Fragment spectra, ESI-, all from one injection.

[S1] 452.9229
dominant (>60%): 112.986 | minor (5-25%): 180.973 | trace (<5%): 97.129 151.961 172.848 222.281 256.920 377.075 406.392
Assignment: Likely inorganic or metal-containing ion. RT 923 s. Collision energy 30.

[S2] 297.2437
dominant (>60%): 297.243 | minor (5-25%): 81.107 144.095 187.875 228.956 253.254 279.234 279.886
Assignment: Ion formula C18H33O3-; adduct and structure open. RT 924 s. Collision energy 30.

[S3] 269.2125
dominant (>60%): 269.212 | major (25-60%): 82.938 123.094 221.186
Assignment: Tentative composition C16H29O3-. Much of the strong signal is not assigned to this ion. RT 924 s. Collision energy 30.

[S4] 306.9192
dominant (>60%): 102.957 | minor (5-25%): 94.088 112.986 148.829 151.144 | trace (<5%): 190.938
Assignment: Likely inorganic or metal-containing ion. RT 924 s. Collision energy 30.

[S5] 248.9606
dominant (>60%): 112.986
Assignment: Likely inorganic or metal-containing ion. RT 924 s. Collision energy 30.

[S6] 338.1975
dominant (>60%): 221.155 [C14H21O2- (C4H7NO3 lost)] 235.122 [C13H17NO3-•] | major (25-60%): 129.919 156.108 294.723 329.059
Assignment: Tentative composition C18H28NO5-. RT 925 s. Collision energy 30.

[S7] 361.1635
dominant (>60%): 221.155 [C14H21O2- (C4H5NaO4 lost)] 236.105 [C13H16O4-•] | minor (5-25%): 143.154 145.818 172.068 220.147 [C14H20O2-•] 244.255 293.177 [C17H25O4- (CHNaO2 lost)] 301.092
Assignment: Tentatively CC(C)(C)C1=CC(O)(CCC(=O)O)C=C(C(C)(C)C)C1=O (C17H26O4, [M-H+HCOONa]-). Another ion of the same compound would help confirm this. RT 925 s. Collision energy 30.

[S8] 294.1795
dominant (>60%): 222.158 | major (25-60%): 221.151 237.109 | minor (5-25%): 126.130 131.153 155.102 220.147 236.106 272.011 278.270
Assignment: Ion formula C17H25O4-; adduct and structure open. What was isolated is the M+1 isotope of that ion. RT 927 s. Collision energy 30.

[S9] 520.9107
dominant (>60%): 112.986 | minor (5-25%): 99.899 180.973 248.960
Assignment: Likely inorganic or metal-containing ion. RT 927 s. Collision energy 30.

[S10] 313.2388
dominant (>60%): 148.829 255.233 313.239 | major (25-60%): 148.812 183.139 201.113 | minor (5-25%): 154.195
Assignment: C18H33O4-; most likely C18H34O4 as [M-H]-. No structure assigned. RT 927 s. Collision energy 30.

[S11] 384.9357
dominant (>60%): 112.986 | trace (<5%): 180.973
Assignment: Probably not a sample metabolite as such: salt cluster ion, C6O6F9Na2-. RT 928 s. Collision energy 30.

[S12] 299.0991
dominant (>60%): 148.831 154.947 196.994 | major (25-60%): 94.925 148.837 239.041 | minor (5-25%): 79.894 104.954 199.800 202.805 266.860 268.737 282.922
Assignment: Tentative composition C10H19O10-. This scan alone may not settle the call. Much of the strong signal is not assigned to this ion. RT 928 s. Collision energy 30.

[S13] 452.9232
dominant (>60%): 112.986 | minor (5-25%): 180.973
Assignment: Probably not a sample metabolite as such: salt cluster ion, C7H7O14Na6-. RT 928 s. Collision energy 30.

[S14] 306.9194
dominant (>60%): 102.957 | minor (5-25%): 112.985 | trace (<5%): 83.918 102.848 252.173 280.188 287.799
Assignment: Likely inorganic or metal-containing ion. RT 928 s. Collision energy 30.

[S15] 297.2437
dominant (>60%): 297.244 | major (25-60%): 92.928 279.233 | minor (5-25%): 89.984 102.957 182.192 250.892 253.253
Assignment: Tentative composition C18H33O3-. RT 928 s. Collision energy 30.

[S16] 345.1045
dominant (>60%): 239.041 [C7H11O9- (C4H10O3 lost)] | major (25-60%): 196.995 [C4H5O9- (C7H16O3 lost)] | minor (5-25%): 93.059 134.931 154.948
Assignment: Tentative composition C11H21O12-. Another ion of the same compound would help confirm this. RT 928 s. Collision energy 30.

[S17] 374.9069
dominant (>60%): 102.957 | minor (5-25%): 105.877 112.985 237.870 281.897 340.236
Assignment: Likely inorganic or metal-containing ion. RT 929 s. Collision energy 30.

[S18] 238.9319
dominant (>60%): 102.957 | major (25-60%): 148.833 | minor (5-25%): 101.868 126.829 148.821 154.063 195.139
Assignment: Likely inorganic or metal-containing ion. RT 929 s. Collision energy 30.

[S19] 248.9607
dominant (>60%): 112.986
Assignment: Likely inorganic or metal-containing ion. This scan alone may not settle the call. RT 929 s. Collision energy 30.

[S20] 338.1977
dominant (>60%): 221.154 [C14H21O2- (C4H7NO3 lost)] 235.121 [C13H17NO3-•] | major (25-60%): 108.018 143.845 183.122 183.989 187.936 267.950
Assignment: Tentative composition C18H28NO5-. RT 930 s. Collision energy 30.

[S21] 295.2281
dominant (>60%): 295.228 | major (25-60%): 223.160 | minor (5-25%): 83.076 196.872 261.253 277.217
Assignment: Ion formula C18H31O3-; adduct and structure open. RT 930 s. Collision energy 30.

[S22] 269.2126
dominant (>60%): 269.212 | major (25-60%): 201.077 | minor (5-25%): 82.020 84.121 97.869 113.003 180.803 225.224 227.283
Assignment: Tentative composition C16H29O3-. This scan alone may not settle the call. Much of the strong signal is not assigned to this ion. RT 930 s. Collision energy 30.

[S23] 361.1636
dominant (>60%): 221.155 [C14H21O2- (C4H5NaO4 lost)] 236.106 [C13H16O4-•] | minor (5-25%): 220.147 [C14H20O2-•] 265.796 310.009 325.205
Assignment: Tentatively CC(C)(C)C1=CC(O)(CCC(=O)O)C=C(C(C)(C)C)C1=O (C17H26O4, [M-H+HCOONa]-). Another ion of the same compound would help confirm this. RT 930 s. Collision energy 30.

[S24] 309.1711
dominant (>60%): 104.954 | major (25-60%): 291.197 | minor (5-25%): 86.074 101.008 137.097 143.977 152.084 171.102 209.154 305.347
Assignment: Tentative composition C17H25O5-. This spectrum alone may not be enough to confirm it. Much of the strong signal is not assigned to this ion. The spectrum may be mixed. RT 930 s. Collision energy 30.

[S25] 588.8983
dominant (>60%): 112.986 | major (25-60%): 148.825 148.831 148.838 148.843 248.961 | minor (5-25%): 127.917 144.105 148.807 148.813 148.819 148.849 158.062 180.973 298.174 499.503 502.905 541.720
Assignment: Likely inorganic or metal-containing ion. RT 930 s. Collision energy 30.

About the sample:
Sample origin: Helicoverpa armigera
Mass spectrometer: Thermo Fusion Tribrid Orbitrap
Sample metadata: material: whole larvae; method: negative mode; time: mid response (12-24 h); medium: artificial diet; treatment: artificial diet with rCanPI-7 protease inhibitor; sample source: Mid
Title: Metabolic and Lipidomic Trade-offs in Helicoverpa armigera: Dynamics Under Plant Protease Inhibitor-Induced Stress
